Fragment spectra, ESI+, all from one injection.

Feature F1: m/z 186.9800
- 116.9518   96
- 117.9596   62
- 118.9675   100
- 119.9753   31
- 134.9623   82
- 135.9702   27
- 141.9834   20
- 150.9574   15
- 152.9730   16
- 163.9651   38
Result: Reads as inorganic or metal-containing ion. (p = 0.80). Eluted at 13.1 min.

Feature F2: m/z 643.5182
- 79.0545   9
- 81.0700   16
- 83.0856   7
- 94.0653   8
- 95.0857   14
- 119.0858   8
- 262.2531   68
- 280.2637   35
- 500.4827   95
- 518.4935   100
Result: Likely formula C36H71N2O5P ([M+H]+, ion C36H72N2O5P+). (p = 0.72). Eluted at 13.1 min.
Peak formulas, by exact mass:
79.0545 = C6H7+
81.0700 = C6H9+
83.0856 = C6H11+
94.0653 = C6H8N+
95.0857 = C7H11+
119.0858 = C9H11+
262.2531 = C18H32N+
280.2637 = C18H34NO+
500.4827 = C34H62NO+
518.4935 = C34H64NO2+
Structure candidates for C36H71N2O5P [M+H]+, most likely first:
CCCCCCCCCC=CCCC=CC(O)C(COP(=O)(O)CCN)NC(=O)CCCCCCCCCCCCCCC, p=0.34
something else, p=0.66

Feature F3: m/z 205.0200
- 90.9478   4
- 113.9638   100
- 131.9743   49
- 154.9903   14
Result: Reads as inorganic or metal-containing ion. (p = 0.80). Eluted at 13.1 min.

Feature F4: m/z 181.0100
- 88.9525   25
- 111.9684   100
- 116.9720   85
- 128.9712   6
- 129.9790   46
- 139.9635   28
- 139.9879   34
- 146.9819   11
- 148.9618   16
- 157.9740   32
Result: Reads as inorganic or metal-containing ion. (p = 0.80). Eluted at 13.1 min.

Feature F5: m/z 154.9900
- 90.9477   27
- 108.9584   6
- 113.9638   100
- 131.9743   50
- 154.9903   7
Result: Reads as inorganic or metal-containing ion. (p = 0.80). Eluted at 13.1 min.

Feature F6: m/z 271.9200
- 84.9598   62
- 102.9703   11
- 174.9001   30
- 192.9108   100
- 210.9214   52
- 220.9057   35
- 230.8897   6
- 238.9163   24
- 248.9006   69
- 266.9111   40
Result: Reads as inorganic or metal-containing ion. (p = 0.80). Eluted at 13.1 min.

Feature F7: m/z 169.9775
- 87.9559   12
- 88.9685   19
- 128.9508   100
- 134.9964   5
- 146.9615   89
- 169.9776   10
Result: Reads as inorganic or metal-containing ion. (p = 0.80). Eluted at 13.1 min.

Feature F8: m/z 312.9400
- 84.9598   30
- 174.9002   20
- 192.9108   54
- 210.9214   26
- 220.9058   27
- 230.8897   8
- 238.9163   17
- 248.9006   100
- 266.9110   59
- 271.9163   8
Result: Reads as inorganic or metal-containing ion. (p = 0.80). Eluted at 13.1 min.

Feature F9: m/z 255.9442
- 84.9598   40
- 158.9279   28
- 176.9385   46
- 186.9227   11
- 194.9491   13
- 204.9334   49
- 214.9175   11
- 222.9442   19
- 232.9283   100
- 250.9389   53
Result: Reads as inorganic or metal-containing ion. (p = 0.80). Eluted at 13.1 min.

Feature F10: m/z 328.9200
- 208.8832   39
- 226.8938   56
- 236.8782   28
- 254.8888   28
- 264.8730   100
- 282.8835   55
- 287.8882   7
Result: Reads as inorganic or metal-containing ion. (p = 0.80). Eluted at 13.2 min.

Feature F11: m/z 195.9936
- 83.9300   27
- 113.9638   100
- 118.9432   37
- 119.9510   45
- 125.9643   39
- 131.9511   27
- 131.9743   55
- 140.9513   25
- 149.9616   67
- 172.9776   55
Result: Reads as inorganic or metal-containing ion. (p = 0.80). Eluted at 13.2 min.

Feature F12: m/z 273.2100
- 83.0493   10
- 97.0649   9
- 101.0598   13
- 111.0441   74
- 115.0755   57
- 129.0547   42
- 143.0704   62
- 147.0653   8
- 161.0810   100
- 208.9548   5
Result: No annotation. Eluted at 13.2 min.

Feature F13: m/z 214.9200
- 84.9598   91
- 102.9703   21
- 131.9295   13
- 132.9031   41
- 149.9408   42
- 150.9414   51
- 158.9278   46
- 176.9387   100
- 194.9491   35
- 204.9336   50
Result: Reads as inorganic or metal-containing ion. (p = 0.80). Eluted at 13.2 min.

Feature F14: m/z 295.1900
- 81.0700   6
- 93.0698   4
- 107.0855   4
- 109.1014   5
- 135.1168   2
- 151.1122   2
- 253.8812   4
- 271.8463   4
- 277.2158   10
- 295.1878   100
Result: Low-mass fragments fit 151.1122 C10H15O+, 135.1168 C10H15+, 109.1014 C8H13+, 107.0855 C8H11+, 93.0698 C7H9+, 81.0700 C6H9+. Eluted at 13.2 min.

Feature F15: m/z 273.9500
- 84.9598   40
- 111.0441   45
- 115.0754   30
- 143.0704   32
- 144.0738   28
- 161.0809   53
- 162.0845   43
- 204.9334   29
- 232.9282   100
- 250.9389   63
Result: Reads as inorganic or metal-containing ion. (p = 0.80). Eluted at 13.2 min.

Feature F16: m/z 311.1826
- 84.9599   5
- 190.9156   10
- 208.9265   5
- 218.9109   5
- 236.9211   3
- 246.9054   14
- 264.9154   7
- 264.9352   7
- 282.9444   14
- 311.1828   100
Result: Best ion formula, uncertain: C15H28NaO5+. This ion alone may not settle the call. Eluted at 13.2 min.

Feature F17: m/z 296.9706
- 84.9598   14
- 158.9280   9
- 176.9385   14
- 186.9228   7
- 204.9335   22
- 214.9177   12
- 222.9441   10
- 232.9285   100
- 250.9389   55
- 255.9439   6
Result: Reads as inorganic or metal-containing ion. (p = 0.80). Eluted at 13.3 min.

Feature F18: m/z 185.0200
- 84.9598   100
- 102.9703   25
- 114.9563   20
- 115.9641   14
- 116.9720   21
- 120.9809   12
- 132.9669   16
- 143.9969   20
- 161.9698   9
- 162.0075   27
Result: Reads as inorganic or metal-containing ion. (p = 0.80). Eluted at 13.3 min.

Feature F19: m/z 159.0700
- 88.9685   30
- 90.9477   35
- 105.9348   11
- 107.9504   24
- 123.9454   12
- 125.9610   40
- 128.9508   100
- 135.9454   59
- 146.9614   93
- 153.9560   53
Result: Reads as inorganic or metal-containing ion. (p = 0.80). Eluted at 13.3 min.

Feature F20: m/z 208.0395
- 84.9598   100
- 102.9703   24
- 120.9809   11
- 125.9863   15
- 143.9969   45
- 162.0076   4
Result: Reads as calcium adduct ion (CaC7H10N3O2+). (p = 0.80). Eluted at 13.4 min.

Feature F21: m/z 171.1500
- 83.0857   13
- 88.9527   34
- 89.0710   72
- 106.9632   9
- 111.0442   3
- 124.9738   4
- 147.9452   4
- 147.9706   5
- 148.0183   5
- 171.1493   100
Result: Likely formula C9H18N2O ([M+H]+, ion C9H19N2O+). This scan alone may not settle the call. (p = 0.74). Eluted at 13.4 min.
Peak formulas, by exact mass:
83.0857 = C6H11+
89.0710 = C3H9N2O+
171.1493 = C9H19N2O+ (precursor)

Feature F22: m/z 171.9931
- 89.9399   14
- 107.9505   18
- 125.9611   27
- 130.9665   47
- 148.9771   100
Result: Reads as inorganic or metal-containing ion. (p = 0.80). Eluted at 13.4 min.

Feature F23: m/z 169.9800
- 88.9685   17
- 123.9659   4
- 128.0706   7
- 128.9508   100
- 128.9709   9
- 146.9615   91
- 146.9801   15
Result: Reads as inorganic or metal-containing ion. (p = 0.80). Eluted at 13.4 min.

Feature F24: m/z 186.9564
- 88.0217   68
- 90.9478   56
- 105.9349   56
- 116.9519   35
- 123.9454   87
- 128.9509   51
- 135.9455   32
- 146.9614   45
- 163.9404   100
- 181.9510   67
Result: Reads as inorganic or metal-containing ion. (p = 0.80). Eluted at 13.4 min.

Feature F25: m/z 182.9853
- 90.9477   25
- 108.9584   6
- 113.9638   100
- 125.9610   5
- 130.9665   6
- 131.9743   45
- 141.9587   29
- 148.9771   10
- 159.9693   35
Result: Reads as inorganic or metal-containing ion. (p = 0.80). Eluted at 13.5 min.

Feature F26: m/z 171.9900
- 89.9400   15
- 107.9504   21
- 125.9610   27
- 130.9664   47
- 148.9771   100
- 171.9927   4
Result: Reads as inorganic or metal-containing ion. (p = 0.80). Eluted at 13.5 min.

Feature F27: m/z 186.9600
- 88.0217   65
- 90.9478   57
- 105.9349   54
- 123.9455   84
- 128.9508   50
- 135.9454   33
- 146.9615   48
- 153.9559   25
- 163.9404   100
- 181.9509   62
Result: Reads as inorganic or metal-containing ion. (p = 0.80). Eluted at 13.5 min.

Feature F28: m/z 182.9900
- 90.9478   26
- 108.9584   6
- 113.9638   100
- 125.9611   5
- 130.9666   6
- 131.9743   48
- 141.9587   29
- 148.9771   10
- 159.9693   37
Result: Reads as inorganic or metal-containing ion. (p = 0.80). Eluted at 13.6 min.

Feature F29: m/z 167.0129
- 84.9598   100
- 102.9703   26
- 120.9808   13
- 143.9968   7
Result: Reads as inorganic or metal-containing ion. (p = 0.80). Eluted at 13.8 min.

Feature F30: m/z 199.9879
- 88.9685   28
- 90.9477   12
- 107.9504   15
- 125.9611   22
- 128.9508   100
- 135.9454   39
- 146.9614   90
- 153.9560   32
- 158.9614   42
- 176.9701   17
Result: Reads as inorganic or metal-containing ion. (p = 0.80). Eluted at 13.8 min.

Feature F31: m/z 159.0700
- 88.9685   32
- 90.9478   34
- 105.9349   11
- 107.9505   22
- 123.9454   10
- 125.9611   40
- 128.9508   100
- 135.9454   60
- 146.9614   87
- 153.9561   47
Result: Reads as inorganic or metal-containing ion. (p = 0.80). Eluted at 13.8 min.

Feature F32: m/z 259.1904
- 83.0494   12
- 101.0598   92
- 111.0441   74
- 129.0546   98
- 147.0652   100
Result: [M+H]+ of C14H26O4; probably Mono(2-ethylhexyl) adipate, CCCCC(CC)COC(=O)CCCCC(=O)O or a near isomer. Class: Fatty Acyls. (p = 0.82). Eluted at 13.8 min.
Peak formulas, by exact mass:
83.0494 = C5H7O+
101.0598 = C5H9O2+
111.0441 = C6H7O2+
129.0546 = C6H9O3+
147.0652 = C6H11O4+
Structure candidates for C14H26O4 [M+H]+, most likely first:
Mono(2-ethylhexyl) adipate, CCCCC(CC)COC(=O)CCCCC(=O)O, p=0.26
Diisobutyl adipate, CC(C)COC(=O)CCCCC(=O)OCC(C)C, p=0.04
something else, p=0.70

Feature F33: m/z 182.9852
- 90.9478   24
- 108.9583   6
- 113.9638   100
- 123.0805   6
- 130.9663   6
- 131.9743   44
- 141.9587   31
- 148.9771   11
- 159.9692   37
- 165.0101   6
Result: Reads as iron adduct ion (FeC5H7N2O2+). This scan alone may not settle the call. (p = 0.89). Eluted at 13.8 min.

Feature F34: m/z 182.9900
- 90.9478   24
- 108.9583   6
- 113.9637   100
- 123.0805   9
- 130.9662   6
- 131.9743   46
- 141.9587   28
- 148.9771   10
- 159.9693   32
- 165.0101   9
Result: Reads as inorganic or metal-containing ion. (p = 0.80). Eluted at 13.9 min.

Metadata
Source given for the study: environmental samples
MS platform: Q Exactive
Sample: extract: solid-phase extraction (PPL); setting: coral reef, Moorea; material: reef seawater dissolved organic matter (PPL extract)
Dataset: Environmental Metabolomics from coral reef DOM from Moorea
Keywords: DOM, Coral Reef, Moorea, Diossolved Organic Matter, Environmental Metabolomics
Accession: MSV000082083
